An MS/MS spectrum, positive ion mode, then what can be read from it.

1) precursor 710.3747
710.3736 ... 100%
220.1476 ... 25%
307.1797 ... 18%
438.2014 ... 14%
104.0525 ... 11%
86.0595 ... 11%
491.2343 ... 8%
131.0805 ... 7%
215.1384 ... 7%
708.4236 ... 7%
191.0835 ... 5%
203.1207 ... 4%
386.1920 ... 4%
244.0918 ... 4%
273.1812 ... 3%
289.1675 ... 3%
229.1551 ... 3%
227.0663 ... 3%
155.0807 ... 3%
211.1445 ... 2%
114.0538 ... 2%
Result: Ion formula probably C29H56N7O11S+. A better scan would help confirm this. Estimated probability 0.72. RT = 4.6 min.
Fragment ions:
- 710.3736: C29H56N7O11S+ (precursor)
- 438.2014: C16H32N5O7S+
- 244.0918: C9H14N3O5+
- 229.1551: C11H21N2O3+
- 220.1476: C9H22N3OS+
- 215.1384: C10H19N2O3+
- 211.1445: C11H19N2O2+
- 203.1207: C9H19N2OS+
- 191.0835: C7H15N2O2S+
- 155.0807: C7H11N2O2+
- 131.0805: C5H11N2O2+
- 114.0538: C5H8NO2+
- 104.0525: C4H10NS+
- 86.0595: C4H8NO+

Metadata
Organism or sample type: Burkholderia multivorans
Mass spectrometer: impact II
Sample metadata: treatment: untreated control; medium: LB; extract: solid-phase extraction; time: 24 h; strain: ATCC17616
Title: Molecular Networking Example Dataset - Burkholderia LB
